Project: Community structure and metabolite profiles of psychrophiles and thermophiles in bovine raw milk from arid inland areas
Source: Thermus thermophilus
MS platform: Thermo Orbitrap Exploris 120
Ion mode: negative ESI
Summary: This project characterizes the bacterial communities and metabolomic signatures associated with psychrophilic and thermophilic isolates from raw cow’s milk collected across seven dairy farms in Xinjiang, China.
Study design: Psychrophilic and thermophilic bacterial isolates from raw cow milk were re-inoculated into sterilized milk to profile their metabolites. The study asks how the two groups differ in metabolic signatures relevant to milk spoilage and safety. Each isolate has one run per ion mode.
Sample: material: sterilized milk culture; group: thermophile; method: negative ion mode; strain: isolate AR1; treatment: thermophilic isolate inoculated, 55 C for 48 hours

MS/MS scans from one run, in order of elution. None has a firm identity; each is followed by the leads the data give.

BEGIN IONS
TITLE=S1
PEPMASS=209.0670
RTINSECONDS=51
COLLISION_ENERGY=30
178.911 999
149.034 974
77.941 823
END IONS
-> Tentative composition C7H13O7-. Some main peaks are unassigned, so the spectrum may be mixed. The spectrum may be mixed.

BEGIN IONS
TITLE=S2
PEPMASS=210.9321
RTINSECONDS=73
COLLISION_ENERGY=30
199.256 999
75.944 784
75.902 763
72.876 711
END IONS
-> Reads as inorganic or metal-containing ion.

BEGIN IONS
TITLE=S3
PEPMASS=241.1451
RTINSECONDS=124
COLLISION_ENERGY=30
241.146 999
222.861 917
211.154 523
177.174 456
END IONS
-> Tentative composition C13H21O4-. The spectrum may be mixed.

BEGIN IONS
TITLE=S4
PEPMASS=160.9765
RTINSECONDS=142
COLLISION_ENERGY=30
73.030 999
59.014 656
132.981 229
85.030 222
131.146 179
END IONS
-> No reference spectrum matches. No confident formula. The spectrum may be mixed.

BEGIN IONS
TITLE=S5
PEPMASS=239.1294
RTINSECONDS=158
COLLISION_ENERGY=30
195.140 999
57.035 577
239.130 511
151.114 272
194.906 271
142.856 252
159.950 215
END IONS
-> The ion is C13H19O4-. A better scan would help confirm this. The spectrum may be mixed.
Fragment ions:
  m/z 57.035 C3H5O-
  m/z 195.140 C12H19O2-
  m/z 239.130 C13H19O4- precursor

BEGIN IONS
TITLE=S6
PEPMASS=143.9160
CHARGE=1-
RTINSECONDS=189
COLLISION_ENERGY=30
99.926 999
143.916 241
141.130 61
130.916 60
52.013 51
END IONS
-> Reads as inorganic or metal-containing ion.

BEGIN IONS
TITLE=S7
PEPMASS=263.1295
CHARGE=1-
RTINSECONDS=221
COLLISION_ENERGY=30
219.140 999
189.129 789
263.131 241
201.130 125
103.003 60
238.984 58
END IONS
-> Ion C15H19O4-, likely [M-H]- of C15H20O4; structure open.
Fragment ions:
  m/z 103.003 C3H3O4-
  m/z 189.129 C13H17O-
  m/z 219.140 C14H19O2-
  m/z 263.131 C15H19O4- precursor

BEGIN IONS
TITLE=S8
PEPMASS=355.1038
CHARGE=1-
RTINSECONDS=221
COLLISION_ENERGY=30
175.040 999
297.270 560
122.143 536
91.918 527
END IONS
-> Ion C16H19O9-, likely [M-H]- of C16H20O9; structure open. Some main peaks are unassigned, so the spectrum may be mixed.
